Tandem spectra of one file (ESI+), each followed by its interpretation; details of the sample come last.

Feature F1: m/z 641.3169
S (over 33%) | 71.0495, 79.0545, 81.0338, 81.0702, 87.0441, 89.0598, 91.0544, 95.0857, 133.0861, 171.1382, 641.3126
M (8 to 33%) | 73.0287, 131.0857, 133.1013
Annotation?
Ranked ion formulas (unconfirmed): C32H49O13+ 0.79. The first would be C32H48O13 as [M+H]+. If C32H49O13+: fragments: 171.1382 C10H19O2+, 131.0857 C10H11+, 95.0857 C7H11+, 91.0544 C7H7+, 89.0598 C4H9O2+, 87.0441 C4H7O2+, 81.0702 C6H9+, 81.0338 C5H5O+, 79.0545 C6H7+, 73.0287 C3H5O2+, 71.0495 C4H7O+. Retention time: 328 s.

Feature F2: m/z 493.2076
S (over 33%) | 367.2461 [C19H36NaO5+], 395.2411 [C20H36NaO6+]
M (8 to 33%) | 89.0599 [C4H9O2+], 95.0857 [C7H11+], 313.1353, 313.2351 [C16H34NaO4+], 331.1475, 396.2446, 475.1934
W (up to 8%) | 81.0701 [C6H9+], 119.0859 [C9H11+], 171.1384 [C10H19O2+], 199.1329 [C11H19O3+], 433.2197
Identity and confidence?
Likely formula C20H38O10S ([M+Na]+, ion C20H38NaO10S+). Retention time: 330 s.

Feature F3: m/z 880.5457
S (over 33%) | 171.1382 [C10H19O2+]
M (8 to 33%) | 81.0337 [C5H5O+], 89.0599 [C4H9O2+], 103.0391 [C4H7O3+], 133.0860
W (up to 8%) | 57.0704, 79.0546 [C6H7+], 81.0702, 83.0493, 87.0443 [C4H7O2+], 93.0700 [C7H9+], 95.0492 [C6H7O+], 105.0703, 172.1414
Best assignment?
Best ion formula, uncertain: C40H82NO19+. Retention time: 324 s.
Possible structures for C40H78O19 [M+NH4]+ (probability): 0.07 CCCCCCCC(=O)OCCOCCOCCOCCOCCOCCOCCOCCOCCOCCOCCOCCOCCOCCOCCOCC(=O)O (in silico) | 0.03 CCCCC(CC)C(=O)OCCOCCOCCOCCOCCOCCOCCOCCOCCOCCOCCOCCOCCOCCOCCOCC(=O)O (in silico) | 0.90 none of these

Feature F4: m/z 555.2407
S (over 33%) | 117.0700 [C9H9+], 131.0857 [C10H11+], 145.1014 [C11H13+], 173.1327 [C13H17+], 555.2389 [C25H40NaO12+ precursor]
M (8 to 33%) | 67.0546 [C5H7+], 79.0545 [C6H7+], 91.0543 [C7H7+], 93.0700 [C7H9+], 95.0856 [C7H11+], 105.0700 [C8H9+], 119.0857 [C9H11+], 435.1956, 495.2178
Annotation?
Likely formula C25H40O12 ([M+Na]+, ion C25H40NaO12+). This ion alone may not settle the call. Retention time: 327 s.

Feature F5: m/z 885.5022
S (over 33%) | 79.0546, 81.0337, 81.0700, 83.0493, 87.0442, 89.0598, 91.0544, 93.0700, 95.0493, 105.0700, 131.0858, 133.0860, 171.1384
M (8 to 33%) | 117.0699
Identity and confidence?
Small ions: 171.1384 C10H19O2+, 131.0858 C10H11+, 117.0699 C9H9+, 105.0700 C8H9+, 95.0493 C6H7O+, 93.0700 C7H9+, 91.0544 C7H7+, 89.0598 C4H9O2+, 87.0442 C4H7O2+, 83.0493 C5H7O+, 81.0700 C6H9+, 81.0337 C5H5O+, 79.0546 C6H7+. Possible markers: 91.0544 (benzyl or tropylium), 89.0598 (polyethylene glycol unit). Retention time: 324 s.

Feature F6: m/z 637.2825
S (over 33%) | 79.0545 [C6H7+], 81.0701 [C6H9+], 89.0599 [C4H9O2+], 93.0701 [C7H9+], 105.0702 [C8H9+], 129.0700 [C10H9+], 131.0856 [C10H11+], 133.0861, 133.1014, 143.0858 [C11H11+], 145.1015 [C11H13+], 171.1171 [C13H15+], 577.2616 [C28H42NaO11+], 637.2840 [C30H46NaO13+ precursor]
Which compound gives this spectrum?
Best ion formula, uncertain: C30H46NaO13+. Retention time: 332 s.

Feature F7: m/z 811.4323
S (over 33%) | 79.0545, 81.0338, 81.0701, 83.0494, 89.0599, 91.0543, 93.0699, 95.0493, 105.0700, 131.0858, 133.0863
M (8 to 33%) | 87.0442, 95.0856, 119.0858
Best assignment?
Small ions: 131.0858 C10H11+, 119.0858 C9H11+, 105.0700 C8H9+, 95.0856 C7H11+, 95.0493 C6H7O+, 93.0699 C7H9+, 91.0543 C7H7+, 89.0599 C4H9O2+, 87.0442 C4H7O2+, 83.0494 C5H7O+, 81.0701 C6H9+, 81.0338 C5H5O+, 79.0545 C6H7+. Possible markers: 91.0543 (benzyl or tropylium), 89.0599 (polyethylene glycol unit). Retention time: 327 s.

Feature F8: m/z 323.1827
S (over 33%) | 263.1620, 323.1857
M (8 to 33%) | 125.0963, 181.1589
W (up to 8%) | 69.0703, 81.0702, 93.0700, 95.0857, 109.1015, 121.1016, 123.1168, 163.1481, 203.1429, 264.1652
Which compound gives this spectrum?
Neutral losses: C2H4O2 to 263.1620. Small ions: 163.1481 C12H19+, 125.0963 C8H13O+, 109.1015 C8H13+, 95.0857 C7H11+, 93.0700 C7H9+, 81.0702 C6H9+, 69.0703 C5H9+. Ranked ion formulas (unconfirmed): C16H28NaO5+ 0.15. Retention time: 327 s.

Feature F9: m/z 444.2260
S (over 33%) | 89.0599 [C4H9O2+], 107.0704 [C4H11O3+], 143.0341 [C6H7O4+], 145.0498 [C6H9O4+], 225.0070 [C6H9O7S+]
M (8 to 33%) | 57.0703 [C4H9+], 61.0288 [C2H5O2+], 79.0545 [C6H7+], 81.0702 [C6H9+], 85.1014 [C6H13+], 97.0650 [C6H9O+], 107.0859 [C8H11+], 171.1380 [C10H19O2+], 287.0435 [C8H15O9S+]
What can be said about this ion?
Likely formula C18H34O9S ([M+NH4]+, ion C18H38NO9S+). Retention time: 331 s.

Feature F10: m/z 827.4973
S (over 33%) | 79.0545 [C6H7+], 81.0338 [C5H5O+], 83.0495 [C5H7O+], 89.0599 [C4H9O2+], 133.0862, 827.4976 [C38H76NaO17+ precursor]
M (8 to 33%) | 67.0547 [C5H7+], 87.0442 [C4H7O2+], 91.0544 [C7H7+], 93.0701 [C7H9+], 95.0492 [C6H7O+], 105.0702 [C8H9+], 107.0495 [C7H7O+], 131.0857 [C10H11+]
Annotation?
Tentatively CCCCCCCC(=O)OCCOCCOCCOCCOCCOCCOCCOCCOCCOCCOCCOCCOCCOCCOCCO (C38H76O17, [M+Na]+). Class: Fatty Acyls. This ion alone may not settle the call. Retention time: 320 s.

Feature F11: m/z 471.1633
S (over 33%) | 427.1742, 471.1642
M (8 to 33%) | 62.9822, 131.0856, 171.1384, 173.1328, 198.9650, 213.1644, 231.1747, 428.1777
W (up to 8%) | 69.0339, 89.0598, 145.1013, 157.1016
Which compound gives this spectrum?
Neutral losses: CO2 to 427.1742. Small ions: 173.1328 C13H17+, 171.1384 C10H19O2+, 157.1016 C12H13+, 145.1013 C11H13+, 131.0856 C10H11+, 89.0598 C4H9O2+, 69.0339 C4H5O+. Ranked ion formulas (unconfirmed): C25H27O9+ 0.11. Retention time: 331 s.

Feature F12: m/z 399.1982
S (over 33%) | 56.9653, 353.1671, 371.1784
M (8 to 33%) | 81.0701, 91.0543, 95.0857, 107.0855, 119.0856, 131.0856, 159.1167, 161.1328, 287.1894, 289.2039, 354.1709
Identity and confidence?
Best ion formula, uncertain: C18H32NaO8+. This ion alone may not settle the call. Much of the strong signal is not assigned to this ion. Retention time: 330 s.

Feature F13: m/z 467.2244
S (over 33%) | 171.1383 [C10H19O2+], 259.1584, 303.1844, 304.1876, 347.1836 [C18H28NaO5+], 407.2045 [C20H32NaO7+], 467.2272 [C22H36NaO9+ precursor]
M (8 to 33%) | 89.0598 [C4H9O2+], 99.0438 [C5H7O2+], 169.1589 [C11H21O+], 233.1429, 260.1621, 358.1983 [C18H30O7+•], 404.1496
Annotation?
Likely formula C22H36O9 ([M+Na]+, ion C22H36NaO9+). Retention time: 329 s.

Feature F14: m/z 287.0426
S (over 33%) | 143.0341 [C6H7O4+], 145.0497 [C6H9O4+]
M (8 to 33%) | 73.0287 [C3H5O2+], 89.0598 [C4H9O2+], 99.0077 [C4H3O3+], 107.0704 [C4H11O3+], 225.0067 [C6H9O7S+]
W (up to 8%) | 83.0129, 99.0443, 101.0234, 127.0391, 144.0375, 146.0531, 206.9959
Identity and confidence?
Likely formula C8H14O9S ([M+H]+, ion C8H15O9S+). Retention time: 331 s.
Possible structures for C8H14O9S [M+H]+ (probability): 0.34 4-[2-(2-hydroxyethoxy)ethoxy]-4-oxo-3-sulfobutanoic acid, O=C(O)CC(C(=O)OCCOCCO)S(=O)(=O)O | 0.22 4-[2-(2-hydroxyethoxy)ethoxy]-4-oxo-2-sulfobutanoic acid, O=C(CC(C(=O)O)S(=O)(=O)O)OCCOCCO | 0.44 none of these

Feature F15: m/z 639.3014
S (over 33%) | 79.0545 [C6H7+], 81.0336 [C5H5O+], 81.0701 [C6H9+], 83.0492 [C5H7O+], 87.0444 [C4H7O2+], 89.0598 [C4H9O2+], 91.0544 [C7H7+], 93.0700 [C7H9+], 95.0493 [C6H7O+], 105.0699 [C8H9+], 119.0856 [C9H11+], 131.0858 [C10H11+], 133.0862, 639.3010 [C30H48NaO13+ precursor]
Identity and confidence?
Best ion formula, uncertain: C30H48NaO13+. This ion alone may not settle the call. Retention time: 332 s.

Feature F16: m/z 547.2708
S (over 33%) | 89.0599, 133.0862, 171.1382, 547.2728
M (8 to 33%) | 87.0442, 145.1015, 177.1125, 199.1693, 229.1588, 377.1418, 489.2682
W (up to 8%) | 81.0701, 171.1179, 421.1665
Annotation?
Small ions: 171.1382 C10H19O2+, 145.1015 C11H13+, 89.0599 C4H9O2+, 87.0442 C4H7O2+, 81.0701 C6H9+. Possible markers: 89.0599 (polyethylene glycol unit). Ranked ion formulas (unconfirmed): C24H44NaO12+ 0.08. Retention time: 323 s.

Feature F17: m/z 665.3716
S (over 33%) | 665.3730 [C30H58NaO14+ precursor]
M (8 to 33%) | 607.3671 [C28H56NaO12+]
W (up to 8%) | 79.0545 [C6H7+], 81.0338 [C5H5O+], 83.0493 [C5H7O+], 87.0442 [C4H7O2+], 89.0599 [C4H9O2+], 91.0543 [C7H7+], 95.0490 [C6H7O+], 131.0859 [C10H11+], 133.0863, 275.1100 [C10H20NaO7+], 319.1375 [C12H24NaO8+], 495.2416 [C20H40NaO12+]
Which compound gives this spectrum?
Likely formula C30H58O14 ([M+Na]+, ion C30H58NaO14+). This ion alone may not settle the call. Retention time: 321 s.

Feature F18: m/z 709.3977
S (over 33%) | 89.0599 [C4H9O2+], 709.3990 [C32H62NaO15+ precursor]
M (8 to 33%) | 79.0545 [C6H7+], 81.0338 [C5H5O+], 81.0701 [C6H9+], 83.0494 [C5H7O+], 87.0443 [C4H7O2+], 91.0545 [C7H7+], 93.0701 [C7H9+], 105.0701 [C8H9+], 131.0856 [C10H11+], 133.0861, 171.1382 [C10H19O2+], 651.3936
What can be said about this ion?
Likely formula C32H62O15 ([M+Na]+, ion C32H62NaO15+). Retention time: 322 s.
Possible structures for C32H62O15 [M+Na]+ (probability): 0.18 CCCCCCCC(=O)OCCOCCOCCOCCOCCOCCOCCOCCOCCOCCOCCOCC(=O)O | 0.15 CCCCC(CC)C(=O)OCCOCCOCCOCCOCCOCCOCCOCCOCCOCCOCCOCC(=O)O | 0.67 none of these

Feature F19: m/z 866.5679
S (over 33%) | 171.1382 [C10H19O2+ (*CCOC(=O)CCCCCCC)]
M (8 to 33%) | 89.0599 [C4H9O2+ (*CCOCCO)], 133.0861
W (up to 8%) | 57.0704 [C4H9+ (*CCCC)], 67.0546, 79.0546, 81.0338, 83.0493, 87.0443 [C4H7O2+], 131.0706, 131.0856, 172.1415, 177.1122, 215.1649
Annotation?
[M+NH4]+ of C40H80O18, probably CCCCCCCC(=O)OCCOCCOCCOCCOCCOCCOCCOCCOCCOCCOCCOCCOCCOCCOCCOCCO. Class: Fatty Acyls. Retention time: 320 s.
Possible structures for C40H80O18 [M+NH4]+ (probability): 0.73 CCCCCCCC(=O)OCCOCCOCCOCCOCCOCCOCCOCCOCCOCCOCCOCCOCCOCCOCCOCCO | 0.27 none of these

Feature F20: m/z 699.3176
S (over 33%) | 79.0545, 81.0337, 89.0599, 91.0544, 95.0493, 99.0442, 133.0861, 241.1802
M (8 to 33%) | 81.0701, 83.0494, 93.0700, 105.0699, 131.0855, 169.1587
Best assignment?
Small ions: 169.1587 C11H21O+, 131.0855 C10H11+, 105.0699 C8H9+, 99.0442 C5H7O2+, 95.0493 C6H7O+, 93.0700 C7H9+, 91.0544 C7H7+, 89.0599 C4H9O2+, 83.0494 C5H7O+, 81.0701 C6H9+, 81.0337 C5H5O+, 79.0545 C6H7+. Possible markers: 91.0544 (benzyl or tropylium), 89.0599 (polyethylene glycol unit). Ranked ion formulas (unconfirmed): C41H47O10+ 0.13. Retention time: 329 s.

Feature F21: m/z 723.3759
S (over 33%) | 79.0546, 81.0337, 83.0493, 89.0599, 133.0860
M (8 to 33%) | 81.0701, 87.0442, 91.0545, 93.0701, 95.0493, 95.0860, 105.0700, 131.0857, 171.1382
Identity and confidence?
Small ions: 171.1382 C10H19O2+, 131.0857 C10H11+, 105.0700 C8H9+, 95.0860 C7H11+, 95.0493 C6H7O+, 93.0701 C7H9+, 91.0545 C7H7+, 89.0599 C4H9O2+, 87.0442 C4H7O2+, 83.0493 C5H7O+, 81.0701 C6H9+, 81.0337 C5H5O+, 79.0546 C6H7+. Possible markers: 91.0545 (benzyl or tropylium), 89.0599 (polyethylene glycol unit). Ranked ion formulas (unconfirmed): C29H59N2O18+ 0.16; C41H55O11+ 0.13. Retention time: 326 s.

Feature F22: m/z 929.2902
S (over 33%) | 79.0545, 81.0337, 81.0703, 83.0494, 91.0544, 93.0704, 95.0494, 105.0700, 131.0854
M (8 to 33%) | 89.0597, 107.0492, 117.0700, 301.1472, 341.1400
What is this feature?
Small ions: 131.0854 C10H11+, 117.0700 C9H9+, 107.0492 C7H7O+, 105.0700 C8H9+, 95.0494 C6H7O+, 93.0704 C7H9+, 91.0544 C7H7+, 89.0597 C4H9O2+, 83.0494 C5H7O+, 81.0703 C6H9+, 81.0337 C5H5O+, 79.0545 C6H7+. Possible markers: 91.0544 (benzyl or tropylium), 89.0597 (polyethylene glycol unit). Retention time: 332 s.

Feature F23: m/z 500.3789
S (over 33%) | 89.0598 [C4H9O2+], 133.0861
M (8 to 33%) | 57.0704 [C4H9+], 71.0859 [C5H11+], 87.0441 [C4H7O2+], 177.1122
W (up to 8%) | 71.0496 [C4H7O+], 73.0650 [C4H9O+], 81.0701 [C6H9+], 93.0702 [C7H9+], 95.0857 [C7H11+], 117.0913 [C6H13O2+], 201.1850 [C12H25O2+], 245.2114 [C14H29O3+]
Which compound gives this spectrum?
[M+NH4]+ of C24H50O9; a weak lead is CCCCCCCCOCCOCCOCCOCCOCCOCCOCCOCCO or something close to it. Class: Organooxygen compounds. Retention time: 332 s.
Possible structures for C24H50O9 [M+NH4]+ (probability): 0.41 CCCCCCCCOCCOCCOCCOCCOCCOCCOCCOCCO | 0.59 none of these

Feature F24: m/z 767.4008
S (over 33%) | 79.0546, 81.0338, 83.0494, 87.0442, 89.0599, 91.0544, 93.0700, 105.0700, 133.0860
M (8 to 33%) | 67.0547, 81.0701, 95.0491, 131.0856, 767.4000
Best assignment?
Small ions: 131.0856 C10H11+, 105.0700 C8H9+, 95.0491 C6H7O+, 93.0700 C7H9+, 91.0544 C7H7+, 89.0599 C4H9O2+, 87.0442 C4H7O2+, 83.0494 C5H7O+, 81.0701 C6H9+, 81.0338 C5H5O+, 79.0546 C6H7+, 67.0547 C5H7+. Possible markers: 91.0544 (benzyl or tropylium), 89.0599 (polyethylene glycol unit). Retention time: 326 s.

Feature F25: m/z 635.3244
S (over 33%) | 89.0599 [C4H9O2+], 133.0860, 171.1382 [C10H19O2+], 635.3237 [C28H52NaO14+ precursor]
M (8 to 33%) | 71.0495 [C4H7O+], 73.0288 [C3H5O2+], 79.0545 [C6H7+], 81.0337 [C5H5O+], 81.0701 [C6H9+], 83.0494 [C5H7O+], 87.0443 [C4H7O2+], 91.0545 [C7H7+], 93.0701 [C7H9+], 131.0856 [C10H11+]
What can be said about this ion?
Best ion formula, uncertain: C28H52NaO14+. Retention time: 325 s.

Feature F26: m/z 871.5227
S (over 33%) | 79.0546 [C6H7+], 81.0338 [C5H5O+], 83.0494 [C5H7O+], 89.0599 [C4H9O2+], 91.0544 [C7H7+], 95.0492 [C6H7O+], 105.0701 [C8H9+], 131.0858 [C10H11+], 133.0860
M (8 to 33%) | 67.0547 [C5H7+], 81.0703 [C6H9+], 93.0700 [C7H9+], 119.0854 [C9H11+], 129.0704 [C10H9+]
Which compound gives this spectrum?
Tentatively CCCCCCCC(=O)OCCOCCOCCOCCOCCOCCOCCOCCOCCOCCOCCOCCOCCOCCOCCOCCO (C40H80O18, [M+Na]+). Class: Fatty Acyls. This ion alone may not settle the call. Retention time: 321 s.

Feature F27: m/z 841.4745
S (over 33%) | 79.0545 [C6H7+], 81.0338 [C5H5O+], 81.0701 [C6H9+], 83.0493 [C5H7O+], 87.0442 [C4H7O2+], 89.0599 [C4H9O2+], 91.0544 [C7H7+], 93.0699 [C7H9+], 95.0492 [C6H7O+], 105.0702 [C8H9+], 131.0856 [C10H11+], 133.0862, 171.1382 [C10H19O2+]
M (8 to 33%) | 129.0700 [C10H9+]
Best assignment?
Likely formula C38H74O18 ([M+Na]+, ion C38H74NaO18+). This ion alone may not settle the call. Retention time: 324 s.

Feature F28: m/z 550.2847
S (over 33%) | 173.1327 [C13H17+]
M (8 to 33%) | 67.0546 [C5H7+], 117.0700 [C9H9+], 131.0857 [C10H11+], 145.1014 [C11H13+], 174.1360, 233.1539 [C15H21O2+]
W (up to 8%) | 79.0545 [C6H7+], 81.0702 [C6H9+], 91.0543 [C7H7+], 93.0700 [C7H9+], 95.0856 [C7H11+], 105.0700 [C8H9+], 119.0856 [C9H11+]
Which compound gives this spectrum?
Likely formula C25H40O12 ([M+NH4]+, ion C25H44NO12+). Retention time: 327 s.

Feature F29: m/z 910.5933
S (over 33%) | 171.1382 [C10H19O2+]
M (8 to 33%) | 81.0338 [C5H5O+], 89.0599 [C4H9O2+], 133.0861
W (up to 8%) | 79.0545 [C6H7+], 81.0701 [C6H9+], 83.0494 [C5H7O+], 87.0441 [C4H7O2+], 91.0542 [C7H7+], 93.0700 [C7H9+], 95.0491 [C6H7O+], 105.0700 [C8H9+], 131.0857 [C10H11+], 172.1422
Best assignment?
Best ion formula, uncertain: C42H88NO19+. Retention time: 322 s.
Possible structures for C42H84O19 [M+NH4]+ (probability): 0.24 CCCCCCCC(=O)OCCOCCOCCOCCOCCOCCOCCOCCOCCOCCOCCOCCOCCOCCOCCOCCOCCO | 0.04 CCCCC(CC)C(=O)OCCOCCOCCOCCOCCOCCOCCOCCOCCOCCOCCOCCOCCOCCOCCOCCOCCO (in silico) | 0.72 none of these

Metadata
Species: Homo sapiens
MS platform: Q Exactive
Study design: Study assesses how swabs used for collecting fecal samples affect LC-MS metabolomics. Swab types S1, S2 and S3 were extracted with water, ethanol or methanol at different concentrations, alongside swab-free blanks and fecal dilution series.
Material: feces
Swab type: S1
Method: C18 RP-UHPLC Q Exactive positive
Extract: 100% water
Study: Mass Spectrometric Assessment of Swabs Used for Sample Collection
Keywords: Swab, metabolomics, GNPS, feces
